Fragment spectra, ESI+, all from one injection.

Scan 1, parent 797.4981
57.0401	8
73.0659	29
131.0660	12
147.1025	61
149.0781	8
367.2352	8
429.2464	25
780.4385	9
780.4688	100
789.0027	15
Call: Neutral losses: NH3 to 780.4688. Small ions: 73.0659 C4H9O+. Retention 899 s.

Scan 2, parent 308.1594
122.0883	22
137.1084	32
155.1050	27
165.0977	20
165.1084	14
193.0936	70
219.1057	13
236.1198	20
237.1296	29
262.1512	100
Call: Ion formula C15H22N3O4+; adduct and structure open. A better scan would help confirm this. Retention 921 s.

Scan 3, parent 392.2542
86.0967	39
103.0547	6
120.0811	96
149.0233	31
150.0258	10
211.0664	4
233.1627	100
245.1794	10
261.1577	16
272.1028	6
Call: Tentatively Phe-Leu-Ile, CCC(C)C(NC(=O)C(CC(C)C)NC(=O)C(N)Cc1ccccc1)C(=O)O or a related isomer (C21H33N3O4, [M+H]+). Confidence 0.52. Retention 892 s.
Peaks:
- 149.0233 = C8H5O3+
- 120.0811 = C8H10N+
- 103.0547 = C8H7+
- 86.0967 = C5H12N+

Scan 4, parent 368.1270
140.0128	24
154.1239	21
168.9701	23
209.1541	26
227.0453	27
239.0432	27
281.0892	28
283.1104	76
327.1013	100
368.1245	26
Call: Small ions: 154.1239 C9H16NO+. Retention 884 s.

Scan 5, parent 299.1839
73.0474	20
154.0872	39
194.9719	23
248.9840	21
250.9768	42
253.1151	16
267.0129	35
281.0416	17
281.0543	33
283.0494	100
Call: No confident match or formula. Retention 915 s.

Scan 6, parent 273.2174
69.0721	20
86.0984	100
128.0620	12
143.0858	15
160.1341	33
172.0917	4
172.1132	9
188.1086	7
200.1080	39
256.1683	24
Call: Ion formula C14H29N2O3+; adduct and structure open. A better scan would help confirm this. Some main peaks are unassigned, so the spectrum may be mixed. Retention 908 s.

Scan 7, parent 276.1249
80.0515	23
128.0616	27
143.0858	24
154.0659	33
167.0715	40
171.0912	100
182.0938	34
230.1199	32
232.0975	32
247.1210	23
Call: Ion formula probably C15H18NO4+. A better scan would help confirm this. Confidence 0.63. Retention 899 s.
Peaks:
- 247.1210 = C14H17NO3+•
- 232.0975 = C13H14NO3+ (loss of C2H4O)
- 182.0938 = C10H14O3+•
- 167.0715 = C9H11O3+
- 154.0659 = C11H8N+
- 143.0858 = C11H11+
- 128.0616 = C10H8+•

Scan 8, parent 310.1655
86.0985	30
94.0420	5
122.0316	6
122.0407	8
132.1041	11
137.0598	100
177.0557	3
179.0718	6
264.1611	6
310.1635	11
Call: Formula candidates: C16H24NO5+ 0.77. Top candidate: [M+H]+ of C16H23NO5. If C16H24NO5+: assigned ions: 264.1611 C15H22NO3+, 137.0598 C8H9O2+. Retention 895 s.

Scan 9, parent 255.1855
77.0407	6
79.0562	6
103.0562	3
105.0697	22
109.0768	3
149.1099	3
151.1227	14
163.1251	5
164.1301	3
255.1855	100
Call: Formula candidates: C17H23N2+ 0.70. Top candidate: [M+H]+ of C17H22N2. If C17H23N2+: assigned ions: 151.1227 C9H15N2+, 109.0768 C6H9N2+, 105.0697 C8H9+. Retention 891 s.

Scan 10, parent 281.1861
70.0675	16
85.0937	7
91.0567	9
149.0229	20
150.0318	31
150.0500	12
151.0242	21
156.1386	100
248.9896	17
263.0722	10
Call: C15H25N2O3+; most likely C15H24N2O3 as [M+H]+. No structure assigned. Confidence 0.81. Retention 908 s.
Peaks:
- 156.1386 = C9H18NO+
- 150.0318 = C8H6O3+•
- 149.0229 = C8H5O3+

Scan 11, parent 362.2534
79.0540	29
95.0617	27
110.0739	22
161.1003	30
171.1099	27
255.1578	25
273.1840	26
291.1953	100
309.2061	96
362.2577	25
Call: Ion formula probably C18H36NO6+. Retention 898 s.

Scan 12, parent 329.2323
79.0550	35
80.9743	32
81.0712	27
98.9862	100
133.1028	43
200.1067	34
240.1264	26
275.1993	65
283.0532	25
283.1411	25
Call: Ion formula probably C18H33O5+. Some main peaks are unassigned, so the spectrum may be mixed. Retention 915 s.

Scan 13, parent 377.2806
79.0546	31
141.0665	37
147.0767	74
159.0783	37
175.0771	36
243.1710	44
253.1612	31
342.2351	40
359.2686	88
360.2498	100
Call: Neutral losses: H2O to 359.2686. Small ions: 79.0546 C6H7+. Retention 897 s.

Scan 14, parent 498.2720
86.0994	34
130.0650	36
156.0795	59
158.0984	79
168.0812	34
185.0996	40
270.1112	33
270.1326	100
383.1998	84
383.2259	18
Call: C26H36N5O5+; most likely C26H35N5O5 as [M+H]+. No structure assigned. Likely class: Polypeptides. A better scan would help confirm this. Confidence 0.86. Retention 914 s.
Peaks:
- 383.2259 = C25H27N4+
- 383.1998 = C25H25N3O+•
- 270.1326 = C13H20NO5+
- 168.0812 = C12H10N+
- 130.0650 = C9H8N+

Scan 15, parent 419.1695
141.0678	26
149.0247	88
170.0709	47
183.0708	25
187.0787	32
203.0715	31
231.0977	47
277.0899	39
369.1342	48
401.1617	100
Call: Ion formula probably C22H27O8+. A better scan would help confirm this. Retention 902 s.

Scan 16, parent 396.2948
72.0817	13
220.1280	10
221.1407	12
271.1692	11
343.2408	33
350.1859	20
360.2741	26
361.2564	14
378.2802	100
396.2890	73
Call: Neutral losses: H2O + NH3 to 361.2564, 2 H2O to 360.2741. Small ions: 72.0817 C4H10N+. Retention 892 s.

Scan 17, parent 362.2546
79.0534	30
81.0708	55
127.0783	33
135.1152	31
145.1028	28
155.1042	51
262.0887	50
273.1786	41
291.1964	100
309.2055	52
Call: C18H36NO6+; most likely C18H32O6 as [M+NH4]+. No structure assigned. Some main peaks are unassigned, so the spectrum may be mixed. Retention 903 s.

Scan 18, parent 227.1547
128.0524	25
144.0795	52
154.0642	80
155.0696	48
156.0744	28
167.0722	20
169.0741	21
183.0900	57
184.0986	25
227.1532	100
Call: Ion formula probably C15H19N2+. This spectrum alone may not be enough to confirm it. Retention 893 s.

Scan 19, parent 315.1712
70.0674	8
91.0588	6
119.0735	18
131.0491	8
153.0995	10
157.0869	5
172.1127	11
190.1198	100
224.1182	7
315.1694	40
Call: C18H23N2O3+; most likely C18H22N2O3 as [M+H]+. No structure assigned. Some main peaks are unassigned, so the spectrum may be mixed. Retention 904 s.

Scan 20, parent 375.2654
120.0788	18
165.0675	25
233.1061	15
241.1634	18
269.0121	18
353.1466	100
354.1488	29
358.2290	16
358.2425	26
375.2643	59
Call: Unknown. Retention 908 s.

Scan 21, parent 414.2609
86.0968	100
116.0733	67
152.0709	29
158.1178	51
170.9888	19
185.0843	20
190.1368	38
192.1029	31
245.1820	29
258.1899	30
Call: Small ions: 86.0968 C5H12N+. Commonly read as 86.0968 (leucine or isoleucine immonium), though other structures fit. Retention 917 s.

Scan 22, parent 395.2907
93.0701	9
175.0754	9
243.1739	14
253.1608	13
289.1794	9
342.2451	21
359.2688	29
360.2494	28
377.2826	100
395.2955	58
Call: Neutral losses: H2O to 377.2826, 2 H2O to 359.2688. Formula candidates: C22H39N2O4+ 0.96. Top candidate: [M+H]+ of C22H38N2O4. If C22H39N2O4+: main product ions: 377.2826 C22H37N2O3+, 359.2688 C22H35N2O2+, 342.2451 C22H32NO2+, 175.0754 C11H11O2+, 93.0701 C7H9+. Retention 879 s.

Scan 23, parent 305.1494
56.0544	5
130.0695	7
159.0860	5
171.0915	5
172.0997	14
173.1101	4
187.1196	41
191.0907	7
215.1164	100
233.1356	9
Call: C16H21N2O4+; most likely C16H20N2O4 as [M+H]+. No structure assigned. Confidence 0.81. Retention 910 s.
Chance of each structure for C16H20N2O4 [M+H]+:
- CC(=O)c1ccc(N2C=CC(C(=O)OCCO)CC2)c(N)c1 (in silico) (0.10)
- other (0.90)
Peaks:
- 215.1164 = C13H15N2O+ (loss of C3H6O3)
- 172.0997 = C11H12N2+•
- 171.0915 = C11H11N2+

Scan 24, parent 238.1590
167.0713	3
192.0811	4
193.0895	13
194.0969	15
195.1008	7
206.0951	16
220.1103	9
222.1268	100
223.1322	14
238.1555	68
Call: Formula candidates: C17H20N+ 0.94. Top candidate: [M+H]+ of C17H19N. If C17H20N+: fragment formulas: 222.1268 C16H16N+, 194.0969 C14H12N+. Retention 898 s.

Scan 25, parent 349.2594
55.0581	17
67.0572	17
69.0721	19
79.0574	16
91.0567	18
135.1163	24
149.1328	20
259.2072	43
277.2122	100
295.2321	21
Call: C18H37O6+; most likely C18H36O6 as [M+H]+. No structure assigned. Some main peaks are unassigned, so the spectrum may be mixed. Retention 884 s.

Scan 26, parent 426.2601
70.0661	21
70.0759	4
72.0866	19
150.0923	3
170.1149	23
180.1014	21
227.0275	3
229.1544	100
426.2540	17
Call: Ion formula probably C21H36N3O6+. Confidence 0.52. Retention 905 s.
Chance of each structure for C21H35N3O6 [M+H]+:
- CC(C)C(NC(=O)C1CCN(C(=O)C2CCCN2C(=O)OC(C)(C)C)CC1)C(=O)O (0.43)
- other (0.57)
Peaks:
- 229.1544 = C11H21N2O3+
- 180.1014 = C10H14NO2+
- 70.0661 = C4H8N+

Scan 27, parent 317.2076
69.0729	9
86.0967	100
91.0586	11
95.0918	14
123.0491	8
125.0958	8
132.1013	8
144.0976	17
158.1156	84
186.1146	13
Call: Small ions: 86.0967 C5H12N+. Commonly read as 86.0967 (leucine or isoleucine immonium), though other structures fit. Retention 881 s.

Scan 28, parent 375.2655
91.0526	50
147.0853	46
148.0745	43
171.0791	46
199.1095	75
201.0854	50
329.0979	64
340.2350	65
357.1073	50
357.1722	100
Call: Unknown. Retention 895 s.

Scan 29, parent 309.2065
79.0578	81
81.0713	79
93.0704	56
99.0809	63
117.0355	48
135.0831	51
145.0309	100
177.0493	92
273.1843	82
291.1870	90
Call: Ion formula probably C18H29O4+. Some main peaks are unassigned, so the spectrum may be mixed. Retention 903 s.

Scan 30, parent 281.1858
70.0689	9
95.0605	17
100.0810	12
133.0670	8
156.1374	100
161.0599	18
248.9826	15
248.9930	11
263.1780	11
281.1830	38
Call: C15H25N2O3+; most likely C15H24N2O3 as [M+H]+. No structure assigned. Confidence 0.81. Retention 897 s.
Peaks:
- 281.1830 = C15H25N2O3+ precursor
- 156.1374 = C9H18NO+
- 95.0605 = C5H7N2+

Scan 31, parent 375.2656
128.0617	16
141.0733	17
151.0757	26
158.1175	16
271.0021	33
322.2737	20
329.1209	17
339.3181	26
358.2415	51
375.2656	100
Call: Ion formula probably C22H35N2O3+. Retention 880 s.

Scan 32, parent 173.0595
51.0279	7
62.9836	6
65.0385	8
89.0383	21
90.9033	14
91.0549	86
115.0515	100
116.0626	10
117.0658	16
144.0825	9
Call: Ion formula probably C11H9O2+. Another ion of the same compound would help confirm this. Retention 894 s.

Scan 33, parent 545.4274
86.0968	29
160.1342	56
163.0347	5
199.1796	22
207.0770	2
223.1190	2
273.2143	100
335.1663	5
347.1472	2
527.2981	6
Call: Ion formula C28H57N4O6+; adduct and structure open. Likely class: Carboxylic acids and derivatives. Confidence 0.97. Retention 912 s.
Peaks:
- 199.1796 = C11H23N2O+
- 163.0347 = C4H7N2O5+
- 160.1342 = C8H18NO2+
- 86.0968 = C5H12N+

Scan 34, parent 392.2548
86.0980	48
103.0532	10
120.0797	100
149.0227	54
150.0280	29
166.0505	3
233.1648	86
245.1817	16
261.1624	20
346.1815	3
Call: Tentatively Phe-Leu-Ile, CCC(C)C(NC(=O)C(CC(C)C)NC(=O)C(N)Cc1ccccc1)C(=O)O or a related isomer (C21H33N3O4, [M+H]+). Likely class: Polypeptides. Confidence 0.52. Retention 881 s.
Peaks:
- 261.1624 = C20H21+
- 233.1648 = C14H21N2O+
- 149.0227 = C8H5O3+
- 120.0797 = C8H10N+
- 103.0532 = C8H7+

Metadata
Source given for the study: vinegar
MS platform: Agilent 5977B,  TripleTOF5600
Material: commercial vinegar
Project: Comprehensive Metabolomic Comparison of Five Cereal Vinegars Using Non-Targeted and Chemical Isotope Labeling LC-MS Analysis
